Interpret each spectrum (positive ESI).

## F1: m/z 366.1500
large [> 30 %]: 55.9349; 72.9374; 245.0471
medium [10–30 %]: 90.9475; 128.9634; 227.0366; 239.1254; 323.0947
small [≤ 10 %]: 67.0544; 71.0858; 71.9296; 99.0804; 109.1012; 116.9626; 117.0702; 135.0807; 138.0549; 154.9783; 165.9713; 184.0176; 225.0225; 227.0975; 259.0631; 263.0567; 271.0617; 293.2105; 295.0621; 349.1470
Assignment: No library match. Formula: undetermined. Small ions: 138.0549 C7H8NO2+, 135.0807 C9H11O+, 109.1012 C8H13+, 99.0804 C6H11O+, 71.0858 C5H11+. RT 5.6 min.

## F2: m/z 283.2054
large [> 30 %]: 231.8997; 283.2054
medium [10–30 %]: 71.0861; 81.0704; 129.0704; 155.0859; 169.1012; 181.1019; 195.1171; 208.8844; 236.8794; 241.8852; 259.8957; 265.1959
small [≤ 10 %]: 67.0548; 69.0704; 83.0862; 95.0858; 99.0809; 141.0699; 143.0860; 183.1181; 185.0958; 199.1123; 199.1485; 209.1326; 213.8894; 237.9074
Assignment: Ion formula C20H27O+; adduct and structure open. RT 5.9 min.
Annotated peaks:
- 67.0548: C5H7+
- 69.0704: C5H9+
- 71.0861: C5H11+
- 81.0704: C6H9+
- 83.0862: C6H11+
- 95.0858: C7H11+
- 99.0809: C6H11O+
- 129.0704: C10H9+
- 141.0699: C11H9+
- 143.0860: C11H11+
- 155.0859: C12H11+
- 169.1012: C13H13+
- 181.1019: C14H13+
- 185.0958: C13H13O+
- 195.1171: C15H15+
- 199.1123: C14H15O+
- 199.1485: C15H19+
- 209.1326: C16H17+
- 265.1959: C20H25+
- 283.2054: precursor

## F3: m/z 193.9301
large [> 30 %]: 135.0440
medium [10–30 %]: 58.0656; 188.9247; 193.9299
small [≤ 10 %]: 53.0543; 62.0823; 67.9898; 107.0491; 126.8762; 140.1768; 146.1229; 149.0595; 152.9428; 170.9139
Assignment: Reads as inorganic or metal-containing ion. A better scan would help confirm this. RT 0.8 min.

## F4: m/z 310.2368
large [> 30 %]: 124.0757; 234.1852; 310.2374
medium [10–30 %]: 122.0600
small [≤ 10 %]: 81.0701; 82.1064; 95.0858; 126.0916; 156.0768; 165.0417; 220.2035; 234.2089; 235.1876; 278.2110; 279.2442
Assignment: Best ion formula, uncertain: C18H32NO3+. RT 4.1 min.
Annotated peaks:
- 122.0600: C7H8NO+
- 124.0757: C7H10NO+
- 126.0916: C7H12NO+
- 234.1852: C15H24NO+
- 278.2110: C17H28NO2+
- 310.2374: precursor

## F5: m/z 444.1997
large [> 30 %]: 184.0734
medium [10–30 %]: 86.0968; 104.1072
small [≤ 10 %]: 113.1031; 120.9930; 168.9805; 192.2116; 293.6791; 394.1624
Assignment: A weak lead: LPC 9:1;O3, C17H34NO10P, [M+H]+. Another ion of the same compound would help confirm this. RT 0.6 min.
Annotated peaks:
- 86.0968: C5H12N+
- 104.1072: C5H14NO+
- 184.0734: C5H15NO4P+
- 394.1624: C16H29NO8P+

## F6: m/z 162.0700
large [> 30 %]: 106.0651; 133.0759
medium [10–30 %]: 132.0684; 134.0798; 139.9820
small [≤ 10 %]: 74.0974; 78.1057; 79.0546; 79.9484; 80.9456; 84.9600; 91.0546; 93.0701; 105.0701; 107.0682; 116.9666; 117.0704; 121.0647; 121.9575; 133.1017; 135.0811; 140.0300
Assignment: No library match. Formula: undetermined. RT 2.9 min.

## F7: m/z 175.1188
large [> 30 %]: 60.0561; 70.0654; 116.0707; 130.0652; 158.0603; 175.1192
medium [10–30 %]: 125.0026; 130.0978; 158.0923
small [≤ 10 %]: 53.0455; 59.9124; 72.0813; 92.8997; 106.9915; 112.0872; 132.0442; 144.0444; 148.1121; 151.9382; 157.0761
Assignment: Likely Arginine, NC(N)=NCCCC(N)C(=O)O (C6H14N4O2, [M+H]+). RT 0.8 min.
Annotated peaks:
- 70.0654: C4H8N+
- 112.0872: C5H10N3+
- 116.0707: C5H10NO2+ from *CCCC(N)C(=O)O
- 130.0978: C5H12N3O+
- 158.0923: C6H12N3O2+
- 175.1192: precursor
Chance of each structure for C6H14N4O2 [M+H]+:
- Arginine, NC(N)=NCCCC(N)C(=O)O, p=89%
- something else, p=11%

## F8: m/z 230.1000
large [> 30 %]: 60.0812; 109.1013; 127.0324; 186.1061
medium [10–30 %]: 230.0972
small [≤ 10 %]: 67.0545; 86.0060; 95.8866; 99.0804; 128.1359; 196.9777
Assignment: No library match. Formula: undetermined. Small ions: 67.0545 C5H7+, 60.0812 C3H10N+. RT 4.3 min.

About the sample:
Organism or sample type: Mus musculus
MS platform: Q Exactive
Study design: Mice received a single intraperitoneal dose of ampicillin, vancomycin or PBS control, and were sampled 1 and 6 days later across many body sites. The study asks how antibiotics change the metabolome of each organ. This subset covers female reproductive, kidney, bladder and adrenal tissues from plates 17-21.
Sex: female
Material: kidney
Method: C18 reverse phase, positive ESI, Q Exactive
Extract: methanol-water (1:1)
Title: ABX 3D Mouse Plates 17-21
